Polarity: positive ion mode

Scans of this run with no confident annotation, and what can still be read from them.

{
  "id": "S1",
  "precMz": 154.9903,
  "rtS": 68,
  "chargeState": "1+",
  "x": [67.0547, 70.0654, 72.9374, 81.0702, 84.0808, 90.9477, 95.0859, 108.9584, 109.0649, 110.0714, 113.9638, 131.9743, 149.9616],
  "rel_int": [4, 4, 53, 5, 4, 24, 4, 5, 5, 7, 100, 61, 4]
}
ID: Reads as inorganic or metal-containing ion. Estimated probability 0.80.

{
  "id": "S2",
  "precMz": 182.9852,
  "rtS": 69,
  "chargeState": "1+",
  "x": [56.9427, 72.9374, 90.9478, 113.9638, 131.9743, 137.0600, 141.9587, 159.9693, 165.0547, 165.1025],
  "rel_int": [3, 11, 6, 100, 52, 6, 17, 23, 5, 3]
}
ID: Reads as inorganic or metal-containing ion. Estimated probability 0.80.

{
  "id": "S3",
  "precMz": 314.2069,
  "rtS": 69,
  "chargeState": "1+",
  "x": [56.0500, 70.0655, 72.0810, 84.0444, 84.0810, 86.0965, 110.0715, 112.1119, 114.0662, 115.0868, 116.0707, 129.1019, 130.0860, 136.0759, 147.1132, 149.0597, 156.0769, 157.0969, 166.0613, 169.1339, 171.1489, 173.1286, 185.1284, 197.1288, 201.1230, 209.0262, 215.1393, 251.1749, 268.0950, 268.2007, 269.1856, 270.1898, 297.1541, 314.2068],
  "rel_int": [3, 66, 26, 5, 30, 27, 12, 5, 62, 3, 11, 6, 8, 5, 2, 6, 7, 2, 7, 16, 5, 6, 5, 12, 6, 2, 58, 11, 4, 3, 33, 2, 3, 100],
  "ion": ["", "C4H8N+", "C4H10N+", "C4H6NO+", "C5H10N+", "C5H12N+", "C5H8N3+", "C7H14N+", "C4H8N3O+", "", "", "C6H13N2O+", "C6H12NO2+", "C8H10NO+", "", "C9H9O2+", "C6H10N3O2+", "", "C7H8N3O2+", "C9H17N2O+", "C9H19N2O+", "C8H17N2O2+", "C9H17N2O2+", "C10H17N2O2+", "C9H17N2O3+", "", "C10H19N2O3+ (loss of C5H9NO)", "C14H23N2O2+ (loss of CH5NO2)", "", "", "C14H25N2O3+ (loss of CH3NO)", "", "", "precursor"]
}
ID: C15H28N3O4+; most likely C15H27N3O4 as [M+H]+. No structure assigned. Estimated probability 0.89.

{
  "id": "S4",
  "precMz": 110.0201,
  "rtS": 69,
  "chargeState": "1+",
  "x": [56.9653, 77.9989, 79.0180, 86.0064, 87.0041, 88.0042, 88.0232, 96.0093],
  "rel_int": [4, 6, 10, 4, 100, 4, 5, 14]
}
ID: Reads as magnesium adduct ion (MgC2H4N3O+). A better scan would help confirm this. Estimated probability 0.90.

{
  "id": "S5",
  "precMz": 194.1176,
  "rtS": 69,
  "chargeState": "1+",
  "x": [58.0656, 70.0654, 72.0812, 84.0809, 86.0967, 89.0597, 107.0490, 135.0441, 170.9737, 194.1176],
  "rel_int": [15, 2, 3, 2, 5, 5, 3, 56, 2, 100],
  "ion": ["C3H8N+", "", "C4H10N+", "C5H10N+", "C5H12N+", "", "C7H7O+ (loss of C4H9NO)", "C8H7O2+ (loss of C3H9N)", "", "precursor"]
}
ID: [M]+ of C11H16NO2; best candidate, uncertain: (4-carboxyphenyl)methyl-trimethylazanium, C[N+](C)(C)Cc1ccc(C(=O)O)cc1. Estimated probability 0.55.
Structure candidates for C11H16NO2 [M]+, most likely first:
  (4-carboxyphenyl)methyl-trimethylazanium, C[N+](C)(C)Cc1ccc(C(=O)O)cc1, p=55%
  (3-carboxyphenyl)methyl-trimethylazanium, C[N+](C)(C)Cc1cccc(C(=O)O)c1, p=6%
  none of these, p=39%

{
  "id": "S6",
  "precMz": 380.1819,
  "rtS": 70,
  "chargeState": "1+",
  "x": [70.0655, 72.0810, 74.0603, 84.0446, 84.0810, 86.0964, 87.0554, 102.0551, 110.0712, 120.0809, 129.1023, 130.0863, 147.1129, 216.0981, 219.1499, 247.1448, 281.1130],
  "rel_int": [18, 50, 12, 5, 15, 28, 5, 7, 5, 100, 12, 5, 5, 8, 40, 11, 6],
  "ion": ["C4H8N+", "C4H10N+", "C3H8NO+", "C4H6NO+", "C5H10N+", "C5H12N+", "C3H7N2O+", "C4H8NO2+", "C5H8N3+", "C8H10N+", "C6H13N2O+", "C6H12NO2+", "C6H15N2O2+", "C8H14N3O4+", "C13H19N2O+", "C14H19N2O2+", "C13H17N2O5+ (loss of C5H9NO)"]
}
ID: Tentatively Val-Phe-Asp, CC(C)C(N)C(=O)NC(Cc1ccccc1)C(=O)NC(CC(=O)O)C(=O)O or a related isomer (C18H25N3O6, [M+H]+). Estimated probability 0.61.
Structure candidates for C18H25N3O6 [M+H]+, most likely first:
  Val-Phe-Asp, CC(C)C(N)C(=O)NC(Cc1ccccc1)C(=O)NC(CC(=O)O)C(=O)O, p=61%
  none of these, p=39%

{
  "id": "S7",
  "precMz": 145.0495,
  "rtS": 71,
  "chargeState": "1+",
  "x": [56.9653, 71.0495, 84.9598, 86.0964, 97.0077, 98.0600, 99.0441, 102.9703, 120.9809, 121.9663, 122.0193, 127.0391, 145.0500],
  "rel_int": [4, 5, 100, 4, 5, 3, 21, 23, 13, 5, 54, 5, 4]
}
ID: Best ion formula, uncertain: C6H9O4+. Some main peaks are unassigned, so the spectrum may be mixed.

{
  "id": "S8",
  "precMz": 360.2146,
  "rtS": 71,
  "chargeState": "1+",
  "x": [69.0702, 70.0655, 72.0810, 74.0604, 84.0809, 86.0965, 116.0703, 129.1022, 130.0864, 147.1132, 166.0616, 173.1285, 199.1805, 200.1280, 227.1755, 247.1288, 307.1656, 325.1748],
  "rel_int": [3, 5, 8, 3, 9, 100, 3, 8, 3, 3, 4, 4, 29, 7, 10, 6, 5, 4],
  "ion": ["", "C4H8N+", "C4H10N+", "", "C5H10N+", "C5H12N+", "", "C6H13N2O+", "", "", "C7H8N3O2+", "", "C11H23N2O+", "C10H18NO3+", "C12H23N2O2+", "C10H19N2O5+", "C16H23N2O4+ (loss of 2 H2O + NH3)", ""]
}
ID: Tentatively Leu-Leu-Asp, CC(C)CC(N)C(=O)NC(CC(C)C)C(=O)NC(CC(=O)O)C(=O)O or a related isomer (C16H29N3O6, [M+H]+). Estimated probability 0.51.
Structure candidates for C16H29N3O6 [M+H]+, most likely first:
  Leu-Leu-Asp, CC(C)CC(N)C(=O)NC(CC(C)C)C(=O)NC(CC(=O)O)C(=O)O, p=30%
  Leu-Ile-Asp, CCC(C)C(NC(=O)C(N)CC(C)C)C(=O)NC(CC(=O)O)C(=O)O, p=7%
  Ile-Leu-Asp, CCC(C)C(N)C(=O)NC(CC(C)C)C(=O)NC(CC(=O)O)C(=O)O, p=5%
  Ile-Ile-Asp, CCC(C)C(N)C(=O)NC(C(=O)NC(CC(=O)O)C(=O)O)C(C)CC, p=5%
  none of these, p=53%

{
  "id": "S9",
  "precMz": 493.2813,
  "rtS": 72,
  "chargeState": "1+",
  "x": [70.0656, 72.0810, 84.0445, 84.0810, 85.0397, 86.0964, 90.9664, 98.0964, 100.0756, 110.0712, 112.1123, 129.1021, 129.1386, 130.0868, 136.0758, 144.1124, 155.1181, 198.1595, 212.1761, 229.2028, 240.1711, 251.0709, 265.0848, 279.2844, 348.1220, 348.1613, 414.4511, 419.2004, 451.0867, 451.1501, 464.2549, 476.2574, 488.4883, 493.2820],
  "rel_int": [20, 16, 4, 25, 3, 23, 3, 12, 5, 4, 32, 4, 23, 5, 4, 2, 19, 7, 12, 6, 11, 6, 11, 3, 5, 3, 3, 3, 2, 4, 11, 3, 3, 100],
  "ion": ["C4H8N+", "C4H10N+", "C4H6NO+", "C5H10N+", "C3H5N2O+", "C5H12N+", "", "C6H12N+", "C5H10NO+", "C5H8N3+", "C7H14N+", "C6H13N2O+", "C7H17N2+", "C6H12NO2+", "C8H10NO+", "C6H14N3O+", "C8H15N2O+", "C10H20N3O+", "C11H22N3O+", "C11H25N4O+", "C12H22N3O2+", "C16H11O3+", "", "", "", "C22H22NO3+", "", "", "", "", "C27H34N3O4+ (loss of CH3N)", "", "", "precursor"]
}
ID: Tentatively O=C1C2c3cc(ccc3OC2c2ccc(O)cc2)C2CC(O)=NCCCN1CCCCNCCCN2 or a related isomer (C28H36N4O4, [M+H]+). Estimated probability 0.52.
Structure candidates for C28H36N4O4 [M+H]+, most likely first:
  O=C1C2c3cc(ccc3OC2c2ccc(O)cc2)C2CC(O)=NCCCN1CCCCNCCCN2, p=36%
  O=C1CC2NCCCNCCCCN(CCCN1)C(=O)C1c3c(cccc32)OC1c1ccc(O)cc1, p=12%
  O=C1CC2NCCCNCCCCN(CCCN1)C(=O)C=Cc1ccc(O)c(c1)Oc1ccc2cc1, p=9%
  O=C1CC2NCCCCNCCCN(CCCN1)C(=O)C1c3cc2ccc3OC1c1ccc(O)cc1, p=6%
  none of these, p=37%

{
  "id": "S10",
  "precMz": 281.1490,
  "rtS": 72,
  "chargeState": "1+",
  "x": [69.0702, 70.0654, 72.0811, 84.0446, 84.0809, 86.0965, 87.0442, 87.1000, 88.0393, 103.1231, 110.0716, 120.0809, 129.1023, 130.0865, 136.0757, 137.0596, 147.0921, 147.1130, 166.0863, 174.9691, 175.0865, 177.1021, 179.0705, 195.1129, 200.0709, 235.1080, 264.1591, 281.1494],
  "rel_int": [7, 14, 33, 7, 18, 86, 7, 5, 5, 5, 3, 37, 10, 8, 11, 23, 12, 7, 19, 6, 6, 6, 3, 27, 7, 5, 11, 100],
  "ion": ["C5H9+", "C4H8N+", "C4H10N+", "C4H6NO+", "C5H10N+", "C5H12N+", "C4H7O2+", "", "C3H6NO2+", "C5H15N2+", "", "C8H10N+", "C6H13N2O+", "C6H12NO2+", "C8H10NO+", "C8H9O2+", "C9H11N2+", "C6H15N2O2+", "C9H12NO2+", "", "C10H11N2O+", "C10H13N2O+", "", "C10H15N2O2+ (loss of C4H6O2)", "C12H10NO2+ (loss of C2H11NO2)", "C12H15N2O3+ (loss of C2H6O)", "", "precursor"]
}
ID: Best ion formula, uncertain: C14H21N2O4+. Estimated probability 0.78.

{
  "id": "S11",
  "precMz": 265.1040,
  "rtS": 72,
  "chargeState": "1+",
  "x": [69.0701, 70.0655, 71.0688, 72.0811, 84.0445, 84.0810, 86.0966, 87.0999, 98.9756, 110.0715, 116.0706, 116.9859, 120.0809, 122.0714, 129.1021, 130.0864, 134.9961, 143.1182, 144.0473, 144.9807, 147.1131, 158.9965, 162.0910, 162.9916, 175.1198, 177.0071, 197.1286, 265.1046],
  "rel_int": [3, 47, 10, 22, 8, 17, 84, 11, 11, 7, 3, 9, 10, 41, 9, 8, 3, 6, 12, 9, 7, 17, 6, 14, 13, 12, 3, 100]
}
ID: Small ions: 147.1131 C6H15N2O2+, 130.0864 C6H12NO2+, 84.0445 C4H6NO+, 72.0811 C4H10N+, 70.0655 C4H8N+. Commonly read as 70.0655 (proline immonium), though other structures fit.

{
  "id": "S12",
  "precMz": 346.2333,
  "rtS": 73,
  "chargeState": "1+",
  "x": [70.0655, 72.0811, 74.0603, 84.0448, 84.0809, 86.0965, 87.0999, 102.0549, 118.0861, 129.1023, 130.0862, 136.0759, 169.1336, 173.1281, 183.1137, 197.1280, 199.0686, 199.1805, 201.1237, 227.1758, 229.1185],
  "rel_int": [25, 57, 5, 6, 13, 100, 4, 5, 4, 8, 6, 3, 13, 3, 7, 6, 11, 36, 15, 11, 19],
  "ion": ["C4H8N+", "C4H10N+", "C3H8NO+", "C4H6NO+", "C5H10N+", "C5H12N+", "", "C4H8NO2+", "C5H12NO2+", "C6H13N2O+", "C6H12NO2+", "", "C9H17N2O+", "", "C9H15N2O2+", "C10H17N2O2+", "", "C11H23N2O+", "C9H17N2O3+", "C12H23N2O2+", "C10H17N2O4+"]
}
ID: Tentatively Leu-Thr-Ile, CCC(C)C(NC(=O)C(NC(=O)C(N)CC(C)C)C(C)O)C(=O)O or a related isomer (C16H31N3O5, [M+H]+). Estimated probability 0.51.

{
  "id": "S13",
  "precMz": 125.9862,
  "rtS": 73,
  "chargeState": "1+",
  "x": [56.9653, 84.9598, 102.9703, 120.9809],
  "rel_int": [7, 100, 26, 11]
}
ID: Reads as calcium adduct ion (CaC3H4NO2+). Estimated probability 0.65.

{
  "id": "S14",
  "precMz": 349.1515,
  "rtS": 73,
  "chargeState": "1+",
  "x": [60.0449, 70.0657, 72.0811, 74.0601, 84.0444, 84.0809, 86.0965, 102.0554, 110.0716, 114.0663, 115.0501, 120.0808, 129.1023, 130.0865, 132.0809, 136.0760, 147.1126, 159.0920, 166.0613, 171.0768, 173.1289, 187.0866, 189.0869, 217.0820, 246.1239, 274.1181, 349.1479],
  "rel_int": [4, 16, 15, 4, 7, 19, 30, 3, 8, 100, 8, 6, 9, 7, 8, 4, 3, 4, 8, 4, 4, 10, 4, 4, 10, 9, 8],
  "ion": ["C2H6NO+", "C4H8N+", "C4H10N+", "", "C4H6NO+", "C5H10N+", "C5H12N+", "", "C5H8N3+", "C4H8N3O+", "C4H7N2O2+", "C8H10N+", "C6H13N2O+", "C6H12NO2+", "C9H10N+", "", "", "", "C7H8N3O2+", "", "", "C11H11N2O+", "C7H13N2O4+", "", "C13H16N3O2+", "C14H16N3O3+ (loss of C2H5NO2)", "precursor"]
}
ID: Best ion formula, uncertain: C16H21N4O5+. Estimated probability 0.69.

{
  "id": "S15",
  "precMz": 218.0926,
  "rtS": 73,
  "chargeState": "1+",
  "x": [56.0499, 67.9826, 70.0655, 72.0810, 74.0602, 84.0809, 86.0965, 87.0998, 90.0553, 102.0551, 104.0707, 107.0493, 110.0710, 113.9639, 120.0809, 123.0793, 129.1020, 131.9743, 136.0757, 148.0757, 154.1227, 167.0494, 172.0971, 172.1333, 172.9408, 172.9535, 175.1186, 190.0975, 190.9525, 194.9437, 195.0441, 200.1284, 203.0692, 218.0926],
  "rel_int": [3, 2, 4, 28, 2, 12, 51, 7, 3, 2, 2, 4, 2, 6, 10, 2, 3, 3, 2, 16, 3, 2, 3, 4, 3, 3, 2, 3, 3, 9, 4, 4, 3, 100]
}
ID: Best ion formula, uncertain: C11H12N3O2+.

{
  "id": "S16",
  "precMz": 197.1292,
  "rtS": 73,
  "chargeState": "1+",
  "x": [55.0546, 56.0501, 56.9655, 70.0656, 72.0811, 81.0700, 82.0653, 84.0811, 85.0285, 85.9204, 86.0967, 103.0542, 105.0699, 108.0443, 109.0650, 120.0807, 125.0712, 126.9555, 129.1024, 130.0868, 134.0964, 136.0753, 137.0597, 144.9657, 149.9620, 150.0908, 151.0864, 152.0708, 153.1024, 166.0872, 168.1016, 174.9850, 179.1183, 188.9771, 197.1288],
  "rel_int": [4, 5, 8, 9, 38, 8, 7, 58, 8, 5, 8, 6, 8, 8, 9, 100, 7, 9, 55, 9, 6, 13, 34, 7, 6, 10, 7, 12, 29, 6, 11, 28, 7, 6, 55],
  "ion": ["C4H7+", "C3H6N+", "", "C4H8N+", "C4H10N+", "C6H9+", "C5H8N+", "C5H10N+", "C4H5O2+", "", "C5H12N+", "C8H7+ (loss of C2H10N2O2)", "C8H9+ (loss of C2H8N2O2)", "C6H6NO+ (loss of C4H11NO)", "C7H9O+ (loss of C3H8N2O)", "C8H10N+ (loss of C2H7NO2)", "C6H9N2O+ (loss of C4H8O)", "", "C6H13N2O+ (loss of C4H4O)", "C6H12NO2+ (loss of C4H5N)", "C9H12N+ (loss of CH5NO2)", "C8H10NO+ (loss of C2H7NO)", "C8H9O2+ (loss of C2H8N2)", "", "", "C9H12NO+ (loss of CH5NO)", "C8H11N2O+ (loss of C2H6O)", "C8H10NO2+ (loss of C2H7N)", "C8H13N2O+ (loss of C2H4O)", "C9H12NO2+ (loss of CH5N)", "C9H14NO2+ (loss of CH3N)", "", "C10H15N2O+ (loss of H2O)", "", "precursor"]
}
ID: C10H17N2O2+; most likely C10H13NO2 as [M+NH4]+. No structure assigned. Estimated probability 0.74.
